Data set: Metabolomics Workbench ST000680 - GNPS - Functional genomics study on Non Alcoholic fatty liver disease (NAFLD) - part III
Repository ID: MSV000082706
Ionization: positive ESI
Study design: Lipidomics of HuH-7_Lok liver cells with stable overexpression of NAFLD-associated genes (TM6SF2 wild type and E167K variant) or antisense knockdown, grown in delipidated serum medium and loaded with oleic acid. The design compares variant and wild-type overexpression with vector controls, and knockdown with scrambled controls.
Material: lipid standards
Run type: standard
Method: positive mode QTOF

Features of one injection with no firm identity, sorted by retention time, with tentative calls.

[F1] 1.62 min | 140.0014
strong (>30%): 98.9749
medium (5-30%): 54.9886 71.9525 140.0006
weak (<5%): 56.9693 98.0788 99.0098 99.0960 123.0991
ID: Likely inorganic or metal-containing ion. (p = 0.80)

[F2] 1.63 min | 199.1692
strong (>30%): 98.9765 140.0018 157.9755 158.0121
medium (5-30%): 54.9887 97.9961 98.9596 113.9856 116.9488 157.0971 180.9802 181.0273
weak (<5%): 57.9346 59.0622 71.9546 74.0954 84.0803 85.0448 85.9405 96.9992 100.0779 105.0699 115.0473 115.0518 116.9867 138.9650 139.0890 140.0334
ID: Ion formula probably C12H23O2+. The call may need more than this one scan. Some main peaks are unassigned, so the spectrum may be mixed.

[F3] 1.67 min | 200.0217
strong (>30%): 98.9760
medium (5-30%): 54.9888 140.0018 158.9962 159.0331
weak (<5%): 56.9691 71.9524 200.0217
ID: Probably not a sample metabolite as such: calcium adduct ion, CaC6H10NO4+. (p = 0.80)

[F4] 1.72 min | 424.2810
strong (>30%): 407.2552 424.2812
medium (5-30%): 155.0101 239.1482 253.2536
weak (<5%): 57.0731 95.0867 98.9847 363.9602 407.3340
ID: Neutral losses: NH3 to 407.2552. Formula candidates: C20H43NO6P+, score 0.80; C25H39NNaO3+, score 0.08. Under C20H43NO6P+: peaks explained: 407.2552 C20H40O6P+, 253.2536 C17H33O+, 155.0101 C3H8O5P+. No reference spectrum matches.

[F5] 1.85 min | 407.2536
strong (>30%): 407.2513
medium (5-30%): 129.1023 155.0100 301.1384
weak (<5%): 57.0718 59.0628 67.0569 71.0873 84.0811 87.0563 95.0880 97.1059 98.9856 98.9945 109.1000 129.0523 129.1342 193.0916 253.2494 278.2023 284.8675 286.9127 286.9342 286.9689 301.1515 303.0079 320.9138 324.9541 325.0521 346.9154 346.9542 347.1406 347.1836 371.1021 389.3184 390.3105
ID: Fragments with one fitting formula: 87.0563 C3H7N2O+, 84.0811 C5H10N+. No confident formula. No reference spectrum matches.

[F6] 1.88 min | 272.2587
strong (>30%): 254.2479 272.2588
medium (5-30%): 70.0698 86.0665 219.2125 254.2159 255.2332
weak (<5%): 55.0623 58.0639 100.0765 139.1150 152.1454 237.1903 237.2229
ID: Ion formula probably C16H34NO2+. (p = 0.80).
Peak assignments: 272.2588 precursor; 255.2332 C16H31O2+; 254.2479 C16H32NO+; 100.0765 C5H10NO+; 58.0639 C3H8N+

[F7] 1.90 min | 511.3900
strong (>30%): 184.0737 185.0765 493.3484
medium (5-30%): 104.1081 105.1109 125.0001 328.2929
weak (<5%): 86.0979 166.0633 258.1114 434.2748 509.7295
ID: Likely formula C25H52NO6P ([M+NH4]+, ion C25H56N2O6P+). (p = 0.75).
Peak assignments: 184.0737 C5H15NO4P+; 125.0001 C2H6O4P+; 104.1081 C5H14NO+

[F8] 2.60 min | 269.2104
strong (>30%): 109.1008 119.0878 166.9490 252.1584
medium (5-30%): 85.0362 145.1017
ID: Fragments with one fitting formula: 109.1008 C8H13+. No confident formula. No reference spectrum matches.

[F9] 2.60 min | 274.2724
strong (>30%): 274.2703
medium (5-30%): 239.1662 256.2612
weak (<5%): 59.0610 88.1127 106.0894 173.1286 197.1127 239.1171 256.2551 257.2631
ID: Neutral losses: H2O to 256.2612. Fragments with one fitting formula: 88.1127 C5H14N+, 59.0610 C2H7N2+. No confident formula. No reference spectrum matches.

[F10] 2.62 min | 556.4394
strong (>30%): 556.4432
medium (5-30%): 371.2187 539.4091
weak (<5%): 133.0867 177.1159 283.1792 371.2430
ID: Ion formula probably C28H62NO9+. The call may need more than this one scan.

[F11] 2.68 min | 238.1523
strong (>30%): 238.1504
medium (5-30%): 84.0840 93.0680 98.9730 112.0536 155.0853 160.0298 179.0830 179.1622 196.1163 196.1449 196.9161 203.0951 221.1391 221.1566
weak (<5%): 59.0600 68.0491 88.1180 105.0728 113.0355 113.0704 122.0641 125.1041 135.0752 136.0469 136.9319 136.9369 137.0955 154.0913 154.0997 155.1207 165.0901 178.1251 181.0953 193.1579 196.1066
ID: Neutral losses: C3H6 to 196.1066. Fragments with one fitting formula: 59.0600 C2H7N2+. No confident formula. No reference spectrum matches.

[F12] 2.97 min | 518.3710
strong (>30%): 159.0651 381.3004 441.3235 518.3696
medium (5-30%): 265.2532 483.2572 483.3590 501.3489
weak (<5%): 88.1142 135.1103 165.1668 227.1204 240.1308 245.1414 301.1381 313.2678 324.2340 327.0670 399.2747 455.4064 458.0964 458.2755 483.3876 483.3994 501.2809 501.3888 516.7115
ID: [M+NH4]+ of C27H48O8; a weak lead is 2,3-diacetyloxypropyl 12-acetyloxyoctadecanoate, CCCCCCC(CCCCCCCCCCC(=O)OCC(COC(C)=O)OC(C)=O)OC(C)=O or something close to it. (p = 0.52).
Peak assignments: 518.3696 precursor; 441.3235 C25H45O6+; 381.3004 C23H41O4+; 265.2532 C18H33O+; 159.0651 C7H11O4+
Possible structures for C27H48O8 [M+NH4]+ (probability): 2,3-diacetyloxypropyl 12-acetyloxyoctadecanoate, CCCCCCC(CCCCCCCCCCC(=O)OCC(COC(C)=O)OC(C)=O)OC(C)=O: 0.39; 1,3-diacetyloxypropan-2-yl 12-acetyloxyoctadecanoate, CCCCCCC(CCCCCCCCCCC(=O)OC(COC(C)=O)COC(C)=O)OC(C)=O: 0.07; 2,3-diacetyloxypropyl 10-acetyloxyoctadecanoate, CCCCCCCCC(CCCCCCCCC(=O)OCC(COC(C)=O)OC(C)=O)OC(C)=O: 0.04; something else: 0.50

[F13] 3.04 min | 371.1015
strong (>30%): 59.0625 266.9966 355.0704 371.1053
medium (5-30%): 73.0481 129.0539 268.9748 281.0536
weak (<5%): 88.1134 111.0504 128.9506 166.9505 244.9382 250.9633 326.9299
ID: Likely siloxane background ion. (p = 0.95)

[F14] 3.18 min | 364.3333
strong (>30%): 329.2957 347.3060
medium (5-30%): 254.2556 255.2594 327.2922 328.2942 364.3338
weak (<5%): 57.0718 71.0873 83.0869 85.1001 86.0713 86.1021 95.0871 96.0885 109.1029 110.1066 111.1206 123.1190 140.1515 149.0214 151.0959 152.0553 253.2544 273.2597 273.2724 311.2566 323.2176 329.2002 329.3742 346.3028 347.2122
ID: Ion formula probably C20H44NO4+. What was isolated is the M+2 isotope of that ion.

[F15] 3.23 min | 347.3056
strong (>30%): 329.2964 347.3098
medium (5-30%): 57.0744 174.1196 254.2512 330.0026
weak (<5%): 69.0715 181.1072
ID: Ion formula probably C20H41O4+. What was isolated is the M+2 isotope of that ion.
